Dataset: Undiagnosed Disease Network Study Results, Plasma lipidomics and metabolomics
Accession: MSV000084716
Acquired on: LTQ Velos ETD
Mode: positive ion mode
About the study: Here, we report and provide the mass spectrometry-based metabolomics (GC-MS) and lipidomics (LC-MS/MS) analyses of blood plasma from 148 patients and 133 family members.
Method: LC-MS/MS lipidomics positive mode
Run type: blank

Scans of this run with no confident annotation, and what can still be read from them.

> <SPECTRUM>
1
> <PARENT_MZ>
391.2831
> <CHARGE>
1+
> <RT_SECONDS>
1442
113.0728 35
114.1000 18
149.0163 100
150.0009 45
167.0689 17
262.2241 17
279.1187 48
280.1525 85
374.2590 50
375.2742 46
Ion formula C24H39O4+; adduct and structure open. This scan alone may not settle the call. Much of the strong signal is not assigned to this ion.

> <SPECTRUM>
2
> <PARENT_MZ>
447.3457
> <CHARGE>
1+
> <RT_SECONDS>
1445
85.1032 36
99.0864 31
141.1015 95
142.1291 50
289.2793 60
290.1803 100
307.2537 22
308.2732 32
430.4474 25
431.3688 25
Best ion formula, uncertain: C28H47O4+. Much of the strong signal is not assigned to this ion.

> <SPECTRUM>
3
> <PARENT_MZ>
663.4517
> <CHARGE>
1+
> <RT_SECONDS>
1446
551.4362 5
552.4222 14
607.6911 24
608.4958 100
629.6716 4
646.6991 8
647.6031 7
Best ion formula, uncertain: C42H64O4P+. This scan alone may not settle the call. Much of the strong signal is not assigned to this ion.

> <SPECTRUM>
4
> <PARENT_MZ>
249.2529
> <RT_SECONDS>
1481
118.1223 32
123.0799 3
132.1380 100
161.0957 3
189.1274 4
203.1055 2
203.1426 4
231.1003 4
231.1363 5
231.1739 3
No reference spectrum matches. No formula scored well. By mass alone: 132.1380 C7H18NO+, 118.1223 C6H16NO+.

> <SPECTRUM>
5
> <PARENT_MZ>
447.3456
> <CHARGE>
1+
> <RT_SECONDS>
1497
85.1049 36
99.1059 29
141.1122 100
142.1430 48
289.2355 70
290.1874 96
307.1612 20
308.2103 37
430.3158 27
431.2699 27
Best ion formula, uncertain: C28H47O4+. Much of the strong signal is not assigned to this ion.

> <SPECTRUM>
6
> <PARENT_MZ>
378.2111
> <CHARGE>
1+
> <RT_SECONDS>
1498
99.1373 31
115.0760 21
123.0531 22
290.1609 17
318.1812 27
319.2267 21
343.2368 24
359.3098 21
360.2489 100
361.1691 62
Best ion formula, uncertain: C17H32NO8+. This scan alone may not settle the call.

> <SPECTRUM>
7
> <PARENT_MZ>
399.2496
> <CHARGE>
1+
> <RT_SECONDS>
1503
98.9838 13 (H4O4P+)
101.0958 16 (C6H13O+ from *CCOCCCC)
124.9997 7 (C2H6O4P+)
143.0103 23 (C2H8O5P+)
199.0728 100 (C6H16O5P+)
213.0545 10
267.1199 8
296.2943 10
299.1614 17 (C12H28O6P+ from *OP(=O)(OCCOCCCC)OCCOCCCC)
381.3154 7
[M+H]+ of C18H39O7P, probably Tri(butoxyethyl)phosphate, CCCCOCCOP(=O)(OCCOCCCC)OCCOCCCC. Likely class: Organic phosphoric acids and derivatives.
Candidates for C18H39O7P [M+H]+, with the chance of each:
- Tri(butoxyethyl)phosphate, CCCCOCCOP(=O)(OCCOCCCC)OCCOCCCC (0.89)
- other (0.11)

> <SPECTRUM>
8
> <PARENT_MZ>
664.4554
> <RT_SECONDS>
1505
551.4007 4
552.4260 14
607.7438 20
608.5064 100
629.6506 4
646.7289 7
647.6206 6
Best ion formula, uncertain: C42H64O4P+. What was isolated is the M+1 isotope of that ion.

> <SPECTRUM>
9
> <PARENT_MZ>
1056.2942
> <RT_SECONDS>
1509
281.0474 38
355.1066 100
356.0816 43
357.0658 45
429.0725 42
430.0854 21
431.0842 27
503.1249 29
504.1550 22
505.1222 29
Reads as siloxane background ion. This scan alone may not settle the call.

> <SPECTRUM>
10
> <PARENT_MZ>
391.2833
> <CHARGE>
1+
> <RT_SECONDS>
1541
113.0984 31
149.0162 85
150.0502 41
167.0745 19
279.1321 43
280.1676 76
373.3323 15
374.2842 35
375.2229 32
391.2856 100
Best ion formula, uncertain: C24H39O4+. Much of the strong signal is not assigned to this ion.

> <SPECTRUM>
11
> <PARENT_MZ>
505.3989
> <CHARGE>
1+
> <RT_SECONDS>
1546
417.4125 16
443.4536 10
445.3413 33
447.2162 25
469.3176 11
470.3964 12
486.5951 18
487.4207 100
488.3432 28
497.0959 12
Best ion formula, uncertain: C30H53N2O4+. This scan alone may not settle the call.

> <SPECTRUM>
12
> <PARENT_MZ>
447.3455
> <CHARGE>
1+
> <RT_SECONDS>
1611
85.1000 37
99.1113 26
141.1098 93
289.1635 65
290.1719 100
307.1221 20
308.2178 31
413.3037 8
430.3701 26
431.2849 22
Best ion formula, uncertain: C28H47O4+. Much of the strong signal is not assigned to this ion.

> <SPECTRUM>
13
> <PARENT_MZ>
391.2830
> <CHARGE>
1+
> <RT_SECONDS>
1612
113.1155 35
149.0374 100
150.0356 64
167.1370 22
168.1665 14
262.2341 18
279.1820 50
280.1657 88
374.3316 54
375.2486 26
Ion formula C24H39O4+; adduct and structure open. This scan alone may not settle the call.

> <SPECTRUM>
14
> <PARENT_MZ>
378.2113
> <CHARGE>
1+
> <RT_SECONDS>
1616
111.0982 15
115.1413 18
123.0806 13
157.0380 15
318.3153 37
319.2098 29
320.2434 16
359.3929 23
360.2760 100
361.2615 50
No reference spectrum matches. No formula scored well. By mass alone: 123.0806 C8H11O+.

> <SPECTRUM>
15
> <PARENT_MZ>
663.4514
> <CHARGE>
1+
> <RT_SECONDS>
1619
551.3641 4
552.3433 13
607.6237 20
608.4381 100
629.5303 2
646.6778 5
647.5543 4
Ion formula C42H64O4P+; adduct and structure open. This scan alone may not settle the call.

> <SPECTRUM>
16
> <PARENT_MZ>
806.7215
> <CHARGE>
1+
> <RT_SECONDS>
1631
509.5165 9
521.4995 16
533.5004 9
535.5085 100 (C35H67O3+)
547.5233 12
549.5388 33
563.5568 11
788.8076 6
789.7307 7
806.7330 8
Ion C50H96NO6+, likely [M+NH4]+ of C50H92O6; structure open. Likely class: Glycerolipids. This scan alone may not settle the call.

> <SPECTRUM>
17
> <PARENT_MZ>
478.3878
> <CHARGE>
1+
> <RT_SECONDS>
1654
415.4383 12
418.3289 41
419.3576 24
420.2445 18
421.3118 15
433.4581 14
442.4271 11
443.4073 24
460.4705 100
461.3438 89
Best ion formula, uncertain: C29H52NO4+.

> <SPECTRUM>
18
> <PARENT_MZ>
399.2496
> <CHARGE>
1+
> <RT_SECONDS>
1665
98.9838 14 (H4O4P+)
101.0958 16 (C6H13O+ from *CCOCCCC)
124.9998 6 (C2H6O4P+)
143.0102 25 (C2H8O5P+)
199.0727 100 (C6H16O5P+)
213.0541 10
296.2941 12
299.1613 15 (C12H28O6P+ from *OP(=O)(OCCOCCCC)OCCOCCCC)
353.3192 7
381.3149 7
[M+H]+ of C18H39O7P, probably Tri(butoxyethyl)phosphate, CCCCOCCOP(=O)(OCCOCCCC)OCCOCCCC. Likely class: Organic phosphoric acids and derivatives.
Candidates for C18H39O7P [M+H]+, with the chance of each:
- Tri(butoxyethyl)phosphate, CCCCOCCOP(=O)(OCCOCCCC)OCCOCCCC (0.89)
- other (0.11)

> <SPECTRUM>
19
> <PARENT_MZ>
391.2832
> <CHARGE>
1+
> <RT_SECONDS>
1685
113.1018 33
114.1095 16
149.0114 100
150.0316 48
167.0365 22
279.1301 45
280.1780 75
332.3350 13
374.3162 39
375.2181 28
Best ion formula, uncertain: C24H39O4+. Much of the strong signal is not assigned to this ion.

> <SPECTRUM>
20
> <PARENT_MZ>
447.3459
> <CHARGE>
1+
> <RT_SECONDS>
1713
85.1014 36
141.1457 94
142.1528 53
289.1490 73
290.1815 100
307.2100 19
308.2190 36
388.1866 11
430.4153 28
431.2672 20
Best ion formula, uncertain: C28H47O4+. Much of the strong signal is not assigned to this ion.

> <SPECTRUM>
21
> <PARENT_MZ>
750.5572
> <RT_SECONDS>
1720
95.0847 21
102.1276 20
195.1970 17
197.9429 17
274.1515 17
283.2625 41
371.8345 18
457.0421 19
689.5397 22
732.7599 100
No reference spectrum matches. No formula scored well. By mass alone: 102.1276 C6H16N+, 95.0847 C7H11+.

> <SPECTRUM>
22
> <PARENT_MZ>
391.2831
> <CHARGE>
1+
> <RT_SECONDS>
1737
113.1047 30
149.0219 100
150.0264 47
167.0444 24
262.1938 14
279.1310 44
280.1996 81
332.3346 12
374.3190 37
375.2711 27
Best ion formula, uncertain: C24H39O4+. Much of the strong signal is not assigned to this ion.

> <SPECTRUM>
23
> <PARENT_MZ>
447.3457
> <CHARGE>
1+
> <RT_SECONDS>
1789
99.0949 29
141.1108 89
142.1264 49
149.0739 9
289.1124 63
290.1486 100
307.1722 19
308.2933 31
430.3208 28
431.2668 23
Best ion formula, uncertain: C28H47O4+. This scan alone may not settle the call. Much of the strong signal is not assigned to this ion.

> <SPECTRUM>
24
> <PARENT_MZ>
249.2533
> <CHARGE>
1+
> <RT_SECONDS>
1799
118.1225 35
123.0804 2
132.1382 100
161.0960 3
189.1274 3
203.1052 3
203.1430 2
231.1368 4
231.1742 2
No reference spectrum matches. No formula scored well. By mass alone: 132.1382 C7H18NO+, 118.1225 C6H16NO+.

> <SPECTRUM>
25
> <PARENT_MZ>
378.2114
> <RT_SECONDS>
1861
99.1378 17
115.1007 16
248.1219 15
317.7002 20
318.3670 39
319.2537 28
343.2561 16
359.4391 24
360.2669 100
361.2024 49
Best ion formula, uncertain: C17H32NO8+. This scan alone may not settle the call.

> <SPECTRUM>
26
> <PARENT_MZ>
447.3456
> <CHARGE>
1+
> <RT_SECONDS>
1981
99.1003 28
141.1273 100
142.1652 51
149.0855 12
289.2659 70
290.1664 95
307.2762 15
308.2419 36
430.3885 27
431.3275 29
Best ion formula, uncertain: C28H47O4+. Much of the strong signal is not assigned to this ion.

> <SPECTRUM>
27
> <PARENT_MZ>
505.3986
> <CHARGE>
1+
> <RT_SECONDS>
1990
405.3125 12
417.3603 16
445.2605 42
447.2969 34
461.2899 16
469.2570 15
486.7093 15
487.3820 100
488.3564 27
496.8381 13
Best ion formula, uncertain: C30H53N2O4+.

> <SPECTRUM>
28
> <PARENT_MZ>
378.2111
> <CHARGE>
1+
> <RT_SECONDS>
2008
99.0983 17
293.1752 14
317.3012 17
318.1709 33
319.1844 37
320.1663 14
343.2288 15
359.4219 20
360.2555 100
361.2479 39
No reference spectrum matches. No formula scored well.

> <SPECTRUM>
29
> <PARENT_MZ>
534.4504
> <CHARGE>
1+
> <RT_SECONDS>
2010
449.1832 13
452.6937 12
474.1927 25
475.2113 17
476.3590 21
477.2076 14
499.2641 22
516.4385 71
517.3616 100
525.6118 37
Best ion formula, uncertain: C33H60NO4+.
